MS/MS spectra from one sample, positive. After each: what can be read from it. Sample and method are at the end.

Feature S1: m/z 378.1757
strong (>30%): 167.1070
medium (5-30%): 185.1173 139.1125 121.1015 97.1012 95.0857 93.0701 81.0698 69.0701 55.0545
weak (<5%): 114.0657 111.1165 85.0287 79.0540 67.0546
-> Low-mass fragments fit 167.1070 C10H15O2+, 121.1015 C9H13+, 97.1012 C7H13+, 95.0857 C7H11+, 93.0701 C7H9+, 81.0698 C6H9+, 69.0701 C5H9+, 55.0545 C4H7+. It comes off at 295 s.

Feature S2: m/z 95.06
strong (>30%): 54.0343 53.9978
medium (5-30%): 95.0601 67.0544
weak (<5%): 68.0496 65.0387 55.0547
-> Low-mass fragments fit 67.0544 C5H7+, 54.0343 C3H4N+. It comes off at 293 s.

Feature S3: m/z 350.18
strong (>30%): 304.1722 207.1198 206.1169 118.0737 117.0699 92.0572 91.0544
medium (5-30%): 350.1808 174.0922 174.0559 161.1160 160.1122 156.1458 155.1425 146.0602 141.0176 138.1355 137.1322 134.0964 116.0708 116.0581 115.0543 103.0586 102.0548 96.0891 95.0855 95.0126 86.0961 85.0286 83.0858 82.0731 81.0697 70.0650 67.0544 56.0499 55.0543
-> [M+H]+ of C18H24N2O5; a weak lead is Enalaprilat, CC(NC(CCc1ccccc1)C(=O)O)C(=O)N1CCCC1C(=O)O or something close to it. The selected precursor is its M+1 isotope peak. Confidence 0.61. It comes off at 279 s.

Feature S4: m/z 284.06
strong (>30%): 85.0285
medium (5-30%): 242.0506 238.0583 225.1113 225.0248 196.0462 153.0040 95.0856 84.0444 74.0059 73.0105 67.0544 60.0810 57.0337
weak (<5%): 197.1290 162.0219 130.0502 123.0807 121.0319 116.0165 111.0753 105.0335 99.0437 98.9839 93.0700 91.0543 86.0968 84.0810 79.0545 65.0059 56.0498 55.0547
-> Low-mass fragments fit 95.0856 C7H11+, 85.0285 C4H5O2+, 84.0444 C4H6NO+, 67.0544 C5H7+, 60.0810 C3H10N+, 57.0337 C3H5O+. Commonly read as 85.0285 (the acylcarnitine marker), though other structures fit. It comes off at 280 s.

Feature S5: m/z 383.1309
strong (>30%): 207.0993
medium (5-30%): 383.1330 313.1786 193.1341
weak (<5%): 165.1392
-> Unknown. It comes off at 290 s.

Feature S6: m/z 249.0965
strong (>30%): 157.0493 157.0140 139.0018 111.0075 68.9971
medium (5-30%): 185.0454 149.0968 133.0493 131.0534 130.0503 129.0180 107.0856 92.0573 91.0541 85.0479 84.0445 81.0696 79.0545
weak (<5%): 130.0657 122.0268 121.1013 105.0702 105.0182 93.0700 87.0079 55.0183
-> Low-mass fragments fit 157.0493 C7H9O4+, 133.0493 C5H9O4+, 130.0503 C5H8NO3+, 129.0180 C5H5O4+, 84.0445 C4H6NO+, 81.0696 C6H9+, 79.0545 C6H7+. It comes off at 280 s.

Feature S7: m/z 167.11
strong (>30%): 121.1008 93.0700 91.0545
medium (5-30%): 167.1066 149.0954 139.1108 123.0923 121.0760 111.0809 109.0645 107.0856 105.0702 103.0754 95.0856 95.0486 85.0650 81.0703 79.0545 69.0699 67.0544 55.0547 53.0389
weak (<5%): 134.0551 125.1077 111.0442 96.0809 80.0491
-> Not annotated. It comes off at 290 s.

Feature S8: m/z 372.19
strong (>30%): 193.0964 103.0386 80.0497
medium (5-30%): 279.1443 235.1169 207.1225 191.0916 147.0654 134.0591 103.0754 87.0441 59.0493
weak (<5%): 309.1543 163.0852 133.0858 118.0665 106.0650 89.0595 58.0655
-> Low-mass fragments fit 147.0654 C6H11O4+, 103.0754 C5H11O2+, 103.0386 C4H7O3+, 87.0441 C4H7O2+, 80.0497 C5H6N+, 59.0493 C3H7O+. It comes off at 289 s.

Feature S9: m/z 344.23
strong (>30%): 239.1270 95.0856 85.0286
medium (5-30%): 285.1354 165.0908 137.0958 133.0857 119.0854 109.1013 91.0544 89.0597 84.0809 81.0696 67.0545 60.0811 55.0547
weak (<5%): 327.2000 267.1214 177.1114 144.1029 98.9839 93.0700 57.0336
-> Low-mass fragments fit 137.0958 C9H13O+, 133.0857 C6H13O3+, 119.0854 C9H11+, 109.1013 C8H13+, 95.0856 C7H11+, 91.0544 C7H7+, 89.0597 C4H9O2+, 85.0286 C4H5O2+, 84.0809 C5H10N+, 81.0696 C6H9+, 67.0545 C5H7+, 60.0811 C3H10N+, 55.0547 C4H7+. Commonly read as 133.0857 (polyethylene glycol unit), 89.0597 (polyethylene glycol unit), 85.0286 (the acylcarnitine marker), though other structures fit. It comes off at 293 s.

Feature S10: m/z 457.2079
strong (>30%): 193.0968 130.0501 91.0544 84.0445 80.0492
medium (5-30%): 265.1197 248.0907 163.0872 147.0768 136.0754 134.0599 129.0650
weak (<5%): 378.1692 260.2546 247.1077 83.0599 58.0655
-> Low-mass fragments fit 147.0768 C5H11N2O3+, 136.0754 C8H10NO+, 130.0501 C5H8NO3+, 91.0544 C7H7+, 84.0445 C4H6NO+, 80.0492 C5H6N+. Commonly read as 91.0544 (benzyl or tropylium), 84.0445 (glutamate or glutamine fragment), though other structures fit. It comes off at 290 s.

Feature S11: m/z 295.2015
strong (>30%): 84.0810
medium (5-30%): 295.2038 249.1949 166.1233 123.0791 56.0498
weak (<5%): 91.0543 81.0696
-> Low-mass fragments fit 84.0810 C5H10N+, 56.0498 C3H6N+. Commonly read as 84.0810 (lysine or pipecolate immonium), though other structures fit. It comes off at 282 s.

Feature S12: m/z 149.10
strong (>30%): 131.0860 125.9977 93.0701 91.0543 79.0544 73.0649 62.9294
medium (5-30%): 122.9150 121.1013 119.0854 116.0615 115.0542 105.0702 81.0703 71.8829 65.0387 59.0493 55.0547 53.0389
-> Low-mass fragments fit 73.0649 C4H9O+, 59.0493 C3H7O+. It comes off at 294 s.

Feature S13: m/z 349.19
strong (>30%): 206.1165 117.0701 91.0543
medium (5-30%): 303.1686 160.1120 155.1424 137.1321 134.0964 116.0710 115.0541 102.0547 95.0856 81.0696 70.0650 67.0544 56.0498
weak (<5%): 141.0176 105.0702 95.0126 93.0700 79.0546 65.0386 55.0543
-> Low-mass fragments fit 160.1120 C11H14N+, 137.1321 C10H17+, 134.0964 C9H12N+, 117.0701 C9H9+, 116.0710 C5H10NO2+, 115.0541 C9H7+, 102.0547 C4H8NO2+, 95.0856 C7H11+, 91.0543 C7H7+, 81.0696 C6H9+, 70.0650 C4H8N+, 67.0544 C5H7+, 56.0498 C3H6N+. Commonly read as 91.0543 (benzyl or tropylium), though other structures fit. It comes off at 294 s.

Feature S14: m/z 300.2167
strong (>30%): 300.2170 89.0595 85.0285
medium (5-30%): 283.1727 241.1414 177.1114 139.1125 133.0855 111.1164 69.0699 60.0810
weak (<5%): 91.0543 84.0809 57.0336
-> Low-mass fragments fit 89.0595 C4H9O2+, 85.0285 C4H5O2+, 69.0699 C5H9+, 60.0810 C3H10N+. Commonly read as 89.0595 (polyethylene glycol unit), 85.0285 (the acylcarnitine marker), though other structures fit. It comes off at 292 s.

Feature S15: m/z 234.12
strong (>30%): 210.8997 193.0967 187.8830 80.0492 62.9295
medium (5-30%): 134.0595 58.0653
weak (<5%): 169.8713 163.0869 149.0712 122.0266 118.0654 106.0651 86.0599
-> Low-mass fragments fit 80.0492 C5H6N+, 58.0653 C3H8N+. It comes off at 286 s.

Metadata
Organism or sample type: Homo sapiens
MS platform: Q Exactive
Study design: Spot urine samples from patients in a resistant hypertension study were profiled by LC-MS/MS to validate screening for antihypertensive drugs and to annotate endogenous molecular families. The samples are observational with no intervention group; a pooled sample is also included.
Smoking: Smoker
Clinical group: resistant hypertension patients
Method: pHILIC, Q Exactive, positive mode MS/MS
Extract: chloroform/methanol/water (1:3:1)
Material: urine
Study: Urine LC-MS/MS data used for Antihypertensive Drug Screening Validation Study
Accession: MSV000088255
